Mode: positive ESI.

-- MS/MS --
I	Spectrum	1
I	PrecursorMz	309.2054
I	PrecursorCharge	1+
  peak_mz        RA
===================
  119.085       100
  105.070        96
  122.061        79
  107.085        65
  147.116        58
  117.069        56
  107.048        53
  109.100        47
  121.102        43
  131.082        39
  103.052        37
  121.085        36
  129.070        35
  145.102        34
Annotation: Composition C18H29O4+; not identified further. Retention 7.5 min.

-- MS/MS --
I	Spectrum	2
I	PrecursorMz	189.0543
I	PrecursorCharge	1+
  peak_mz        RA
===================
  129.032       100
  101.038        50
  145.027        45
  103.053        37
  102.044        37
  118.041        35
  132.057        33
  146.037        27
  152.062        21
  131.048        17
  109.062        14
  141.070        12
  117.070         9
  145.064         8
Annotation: C11H9O3+; most likely C11H8O3 as [M+H]+. No structure assigned. A better scan would help confirm this. Retention 7.5 min.
Assigned peaks: 101.038 = C8H5+ loss of C3H4O3 | 118.041 = C8H6O+• | 129.032 = C9H5O+ loss of C2H4O2 | 131.048 = C9H7O+ loss of C2H2O2 | 132.057 = C9H8O+• | 145.027 = C9H5O2+ loss of C2H4O | 145.064 = C10H9O+ loss of CO2

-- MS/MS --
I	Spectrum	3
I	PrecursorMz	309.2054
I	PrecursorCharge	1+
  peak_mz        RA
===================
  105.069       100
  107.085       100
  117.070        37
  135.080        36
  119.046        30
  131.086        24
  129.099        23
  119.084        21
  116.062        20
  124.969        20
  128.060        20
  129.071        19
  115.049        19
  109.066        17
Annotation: Composition C18H29O4+; not identified further. Retention 7.6 min.

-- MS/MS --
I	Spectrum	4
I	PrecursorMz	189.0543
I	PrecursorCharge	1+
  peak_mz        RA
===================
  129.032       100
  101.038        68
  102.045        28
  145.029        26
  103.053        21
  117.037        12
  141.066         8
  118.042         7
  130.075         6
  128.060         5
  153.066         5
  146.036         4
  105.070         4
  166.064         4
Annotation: C11H9O3+; most likely C11H8O3 as [M+H]+. No structure assigned. A better scan would help confirm this. Retention 7.6 min.
Assigned peaks: 101.038 = C8H5+ loss of C3H4O3 | 103.053 = C8H7+ loss of C3H2O3 | 105.070 = C8H9+ loss of C3O3 | 129.032 = C9H5O+ loss of C2H4O2

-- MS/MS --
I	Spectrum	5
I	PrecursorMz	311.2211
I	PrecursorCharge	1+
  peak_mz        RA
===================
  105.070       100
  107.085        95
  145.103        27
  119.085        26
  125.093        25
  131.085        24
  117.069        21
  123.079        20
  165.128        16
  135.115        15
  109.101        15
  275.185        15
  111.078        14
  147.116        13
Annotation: C18H31O4+; most likely C18H30O4 as [M+H]+. No structure assigned. Retention 7.6 min.
Assigned peaks: 105.070 = C8H9+ | 107.085 = C8H11+ | 109.101 = C8H13+ | 117.069 = C9H9+ | 119.085 = C9H11+ | 131.085 = C10H11+ | 147.116 = C11H15+

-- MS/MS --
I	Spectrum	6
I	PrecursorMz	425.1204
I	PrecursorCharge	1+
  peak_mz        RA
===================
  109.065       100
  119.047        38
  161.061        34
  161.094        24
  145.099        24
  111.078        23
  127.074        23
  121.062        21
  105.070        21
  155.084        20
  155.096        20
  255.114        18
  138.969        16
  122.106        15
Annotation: Fragments with one fitting formula: 109.065 C7H9O+, 105.070 C8H9+. Retention 7.6 min.

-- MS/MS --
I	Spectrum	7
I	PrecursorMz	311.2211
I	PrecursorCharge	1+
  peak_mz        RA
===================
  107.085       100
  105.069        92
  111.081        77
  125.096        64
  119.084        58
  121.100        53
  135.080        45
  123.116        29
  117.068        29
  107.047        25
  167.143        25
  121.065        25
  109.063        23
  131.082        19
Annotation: C18H31O4+; most likely C18H30O4 as [M+H]+. No structure assigned. Retention 7.6 min.
Assigned peaks: 105.069 = C8H9+ | 107.085 = C8H11+ | 119.084 = C9H11+ | 121.065 = C8H9O+ | 123.116 = C9H15+ | 125.096 = C8H13O+ | 135.080 = C9H11O+

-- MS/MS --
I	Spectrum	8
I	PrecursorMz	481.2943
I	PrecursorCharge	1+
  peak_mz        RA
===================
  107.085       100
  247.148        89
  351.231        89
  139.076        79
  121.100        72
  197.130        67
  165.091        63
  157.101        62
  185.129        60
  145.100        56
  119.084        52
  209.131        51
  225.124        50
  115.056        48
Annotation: Best ion formula, uncertain: C30H41O5+. Another ion of the same compound would help confirm this. Retention 7.6 min.
Assigned peaks: 107.085 = C8H11+ | 145.100 = C11H13+ | 157.101 = C12H13+ | 209.131 = C16H17+ | 247.148 = C19H19+ | 351.231 = C24H31O2+

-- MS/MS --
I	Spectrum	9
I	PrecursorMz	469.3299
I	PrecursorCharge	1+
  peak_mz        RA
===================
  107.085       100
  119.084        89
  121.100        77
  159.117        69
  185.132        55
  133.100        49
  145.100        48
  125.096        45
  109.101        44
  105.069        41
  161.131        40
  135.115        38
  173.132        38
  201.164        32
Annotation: C30H45O4+; most likely C30H44O4 as [M+H]+. No structure assigned. Retention 7.7 min.
Assigned peaks: 105.069 = C8H9+ | 107.085 = C8H11+ | 109.101 = C8H13+ | 119.084 = C9H11+ | 125.096 = C8H13O+ | 145.100 = C11H13+ | 173.132 = C13H17+ | 185.132 = C14H17+

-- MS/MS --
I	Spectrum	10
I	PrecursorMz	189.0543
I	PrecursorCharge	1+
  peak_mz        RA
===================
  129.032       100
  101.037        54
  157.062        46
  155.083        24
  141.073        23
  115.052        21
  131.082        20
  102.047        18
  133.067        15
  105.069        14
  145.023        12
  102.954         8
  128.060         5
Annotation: C11H9O3+; most likely C11H8O3 as [M+H]+. No structure assigned. Retention 7.7 min.

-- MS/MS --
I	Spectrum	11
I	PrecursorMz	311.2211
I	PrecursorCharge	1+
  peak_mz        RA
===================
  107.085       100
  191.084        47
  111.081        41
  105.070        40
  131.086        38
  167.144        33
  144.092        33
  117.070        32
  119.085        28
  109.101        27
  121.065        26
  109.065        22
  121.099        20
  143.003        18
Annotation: Best ion formula, uncertain: C18H31O4+. Retention 7.7 min.
Assigned peaks: 105.070 = C8H9+ | 107.085 = C8H11+ | 109.065 = C7H9O+ | 109.101 = C8H13+ | 117.070 = C9H9+ | 119.085 = C9H11+ | 131.086 = C10H11+ | 144.092 = C11H12+•

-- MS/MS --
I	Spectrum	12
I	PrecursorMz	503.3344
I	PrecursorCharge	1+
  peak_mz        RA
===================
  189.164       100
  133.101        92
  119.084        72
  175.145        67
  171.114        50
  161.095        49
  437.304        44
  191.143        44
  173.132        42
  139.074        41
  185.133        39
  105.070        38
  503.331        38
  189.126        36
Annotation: Best ion formula, uncertain: C30H47O6+. Retention 7.7 min.
Assigned peaks: 105.070 = C8H9+ | 119.084 = C9H11+ | 139.074 = C8H11O2+ | 161.095 = C11H13O+ | 173.132 = C13H17+ | 189.126 = C13H17O+ | 191.143 = C13H19O+ | 437.304 = C29H41O3+ loss of CH6O3 | 503.331 = C30H47O6+ (precursor)

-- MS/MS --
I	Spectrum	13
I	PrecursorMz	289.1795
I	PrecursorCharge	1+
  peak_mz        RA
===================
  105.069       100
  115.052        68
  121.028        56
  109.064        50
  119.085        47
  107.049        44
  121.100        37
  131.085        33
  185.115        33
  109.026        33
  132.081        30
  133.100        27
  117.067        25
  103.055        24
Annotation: Best ion formula, uncertain: C18H25O3+. Retention 7.8 min.

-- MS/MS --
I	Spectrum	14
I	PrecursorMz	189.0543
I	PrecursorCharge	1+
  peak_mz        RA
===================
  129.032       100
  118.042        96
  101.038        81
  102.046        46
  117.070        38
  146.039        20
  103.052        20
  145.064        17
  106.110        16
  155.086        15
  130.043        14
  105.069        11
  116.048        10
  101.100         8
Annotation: C11H9O3+; most likely C11H8O3 as [M+H]+. No structure assigned. A better scan would help confirm this. Retention 7.8 min.
Assigned peaks: 101.038 = C8H5+ loss of C3H4O3 | 102.046 = C8H6+• | 105.069 = C8H9+ loss of C3O3 | 118.042 = C8H6O+• | 129.032 = C9H5O+ loss of C2H4O2 | 145.064 = C10H9O+ loss of CO2

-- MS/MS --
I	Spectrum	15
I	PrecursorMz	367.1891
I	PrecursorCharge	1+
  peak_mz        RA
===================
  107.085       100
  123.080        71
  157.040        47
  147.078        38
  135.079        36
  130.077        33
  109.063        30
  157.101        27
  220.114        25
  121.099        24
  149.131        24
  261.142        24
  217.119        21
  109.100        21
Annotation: Best ion formula, uncertain: C23H27O4+. Retention 7.8 min.
Assigned peaks: 107.085 = C8H11+ | 109.100 = C8H13+ | 123.080 = C8H11O+ | 130.077 = C10H10+• | 135.079 = C9H11O+ | 149.131 = C11H17+ | 157.101 = C12H13+

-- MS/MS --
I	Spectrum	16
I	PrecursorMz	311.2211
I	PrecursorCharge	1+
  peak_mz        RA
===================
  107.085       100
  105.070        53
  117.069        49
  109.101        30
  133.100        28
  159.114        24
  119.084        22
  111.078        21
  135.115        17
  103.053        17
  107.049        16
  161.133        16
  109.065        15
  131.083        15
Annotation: C18H31O4+; most likely C18H30O4 as [M+H]+. No structure assigned. Retention 7.9 min.
Assigned peaks: 103.053 = C8H7+ | 105.070 = C8H9+ | 107.049 = C7H7O+ | 107.085 = C8H11+ | 109.065 = C7H9O+ | 109.101 = C8H13+ | 117.069 = C9H9+ | 119.084 = C9H11+ | 135.115 = C10H15+

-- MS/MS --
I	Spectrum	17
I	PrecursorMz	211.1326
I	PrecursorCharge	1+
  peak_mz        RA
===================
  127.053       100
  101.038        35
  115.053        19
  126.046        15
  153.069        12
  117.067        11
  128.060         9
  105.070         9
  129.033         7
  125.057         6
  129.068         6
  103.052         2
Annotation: Composition C12H19O3+; not identified further. A better scan would help confirm this. Retention 7.9 min.
Assigned peaks: 101.038 = C8H5+ | 115.053 = C9H7+ loss of C3H12O3 | 127.053 = C10H7+ loss of C2H12O3

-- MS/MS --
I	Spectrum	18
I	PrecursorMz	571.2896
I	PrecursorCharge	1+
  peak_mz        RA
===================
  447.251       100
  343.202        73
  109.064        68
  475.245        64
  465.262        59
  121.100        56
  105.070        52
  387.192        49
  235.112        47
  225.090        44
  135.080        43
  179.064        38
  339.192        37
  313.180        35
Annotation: Best ion formula, uncertain: C32H43O9+. Retention 7.9 min.

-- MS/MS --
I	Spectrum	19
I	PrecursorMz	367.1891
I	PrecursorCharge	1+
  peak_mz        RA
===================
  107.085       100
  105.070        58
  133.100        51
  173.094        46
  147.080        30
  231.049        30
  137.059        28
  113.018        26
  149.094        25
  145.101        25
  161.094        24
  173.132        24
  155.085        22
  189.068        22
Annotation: Best ion formula, uncertain: C23H27O4+. Retention 7.9 min.
Assigned peaks: 105.070 = C8H9+ | 107.085 = C8H11+ | 137.059 = C8H9O2+ | 145.101 = C11H13+ | 147.080 = C10H11O+ | 155.085 = C12H11+ | 161.094 = C11H13O+ | 173.094 = C12H13O+ | 173.132 = C13H17+ | 189.068 = C15H9+

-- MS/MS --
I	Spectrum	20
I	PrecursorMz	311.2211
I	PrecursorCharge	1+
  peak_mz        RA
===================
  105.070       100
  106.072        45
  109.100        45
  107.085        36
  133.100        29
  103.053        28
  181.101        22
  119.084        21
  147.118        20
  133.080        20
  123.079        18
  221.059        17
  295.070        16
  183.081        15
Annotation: C18H31O4+; most likely C18H30O4 as [M+H]+. No structure assigned. Some main peaks are unassigned, so the spectrum may be mixed. Retention 7.9 min.

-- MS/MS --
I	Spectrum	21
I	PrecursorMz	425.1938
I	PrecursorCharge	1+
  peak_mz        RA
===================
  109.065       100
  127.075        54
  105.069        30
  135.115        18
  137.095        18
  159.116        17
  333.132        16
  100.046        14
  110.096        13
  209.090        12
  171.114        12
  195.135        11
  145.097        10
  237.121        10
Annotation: Fragments with one fitting formula: 159.116 C12H15+, 127.075 C7H11O2+, 110.096 C7H12N+, 105.069 C8H9+. Retention 8.0 min.

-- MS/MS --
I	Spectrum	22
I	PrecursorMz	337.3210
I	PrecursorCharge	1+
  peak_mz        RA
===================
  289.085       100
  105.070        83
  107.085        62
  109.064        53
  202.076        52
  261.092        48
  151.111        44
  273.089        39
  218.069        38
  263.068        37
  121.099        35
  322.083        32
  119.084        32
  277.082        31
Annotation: Fragments with one fitting formula: 151.111 C10H15O+, 109.064 C7H9O+, 107.085 C8H11+, 105.070 C8H9+. Retention 8.0 min.

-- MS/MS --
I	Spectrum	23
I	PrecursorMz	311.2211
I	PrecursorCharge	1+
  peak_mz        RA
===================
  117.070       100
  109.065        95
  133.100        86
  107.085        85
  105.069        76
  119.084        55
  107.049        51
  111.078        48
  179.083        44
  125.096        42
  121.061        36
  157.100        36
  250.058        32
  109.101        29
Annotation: C18H31O4+; most likely C18H30O4 as [M+H]+. No structure assigned. Retention 8.0 min.

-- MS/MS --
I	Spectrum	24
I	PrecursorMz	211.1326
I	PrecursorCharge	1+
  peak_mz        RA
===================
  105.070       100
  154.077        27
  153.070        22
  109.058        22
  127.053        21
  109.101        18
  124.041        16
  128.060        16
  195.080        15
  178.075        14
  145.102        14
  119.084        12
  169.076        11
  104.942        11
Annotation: Best ion formula, uncertain: C12H19O3+. Retention 8.0 min.

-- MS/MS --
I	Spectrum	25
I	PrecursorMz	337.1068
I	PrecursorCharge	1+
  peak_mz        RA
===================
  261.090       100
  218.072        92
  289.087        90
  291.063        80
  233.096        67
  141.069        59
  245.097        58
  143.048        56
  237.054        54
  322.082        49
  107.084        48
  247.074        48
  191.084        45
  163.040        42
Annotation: Best ion formula, uncertain: C20H17O5+. Retention 8.0 min.
Assigned peaks: 107.084 = C8H11+ | 141.069 = C11H9+ | 143.048 = C10H7O+ | 191.084 = C15H11+ | 218.072 = C16H10O+• | 233.096 = C17H13O+ | 237.054 = C15H9O3+ | 247.074 = C17H11O2+ loss of C3H6O3 | 261.090 = C18H13O2+ loss of C2H4O3 | 291.063 = C18H11O4+ loss of C2H6O | 322.082 = C19H14O5+•

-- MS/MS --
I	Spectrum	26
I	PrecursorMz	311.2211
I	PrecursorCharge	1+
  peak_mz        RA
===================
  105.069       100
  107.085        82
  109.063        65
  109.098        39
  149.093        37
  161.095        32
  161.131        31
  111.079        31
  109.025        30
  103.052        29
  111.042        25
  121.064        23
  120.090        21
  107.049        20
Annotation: Composition C18H31O4+; not identified further. Some main peaks are unassigned, so the spectrum may be mixed. Retention 8.0 min.

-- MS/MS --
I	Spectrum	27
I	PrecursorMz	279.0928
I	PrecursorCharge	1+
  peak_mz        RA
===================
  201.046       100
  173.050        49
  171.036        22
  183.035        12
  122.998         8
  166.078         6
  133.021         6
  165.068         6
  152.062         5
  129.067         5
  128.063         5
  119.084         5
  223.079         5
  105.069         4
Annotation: [M+H]+ of C18H15OP; best candidate, uncertain: Triphenylphosphine oxide, O=P(c1ccccc1)(c1ccccc1)c1ccccc1. Retention 8.1 min.
Assigned peaks: 122.998 = C6H4OP+ | 201.046 = C12H10OP+ loss of C6H6
Possible structures for C18H15OP [M+H]+ (probability): Triphenylphosphine oxide, O=P(c1ccccc1)(c1ccccc1)c1ccccc1, p=69% | something else, p=31%

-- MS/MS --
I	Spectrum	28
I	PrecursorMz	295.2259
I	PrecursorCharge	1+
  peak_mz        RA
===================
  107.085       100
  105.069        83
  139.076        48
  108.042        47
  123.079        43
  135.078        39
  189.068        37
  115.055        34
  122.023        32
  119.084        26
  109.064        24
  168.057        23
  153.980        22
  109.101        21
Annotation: C18H31O3+; most likely C18H30O3 as [M+H]+. No structure assigned. Retention 8.1 min.

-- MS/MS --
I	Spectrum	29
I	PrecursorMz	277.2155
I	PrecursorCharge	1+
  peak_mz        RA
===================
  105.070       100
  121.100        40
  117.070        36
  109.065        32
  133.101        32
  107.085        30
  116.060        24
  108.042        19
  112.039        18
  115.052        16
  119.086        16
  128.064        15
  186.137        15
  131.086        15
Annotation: Composition C18H29O2+; not identified further. Retention 8.1 min.

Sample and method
Source: Oldenlandia diffusa
Mass spectrometer: 6545 Q-TOF LC/MS
Preparation in this study: 50% ethanol extract; LC-Q-TOF (Agilent 6545), positive ion mode, data-dependent acquisition.
Extract: 50% ethanol
Material: herbal medicine (traditional Chinese medicine) extract
Project: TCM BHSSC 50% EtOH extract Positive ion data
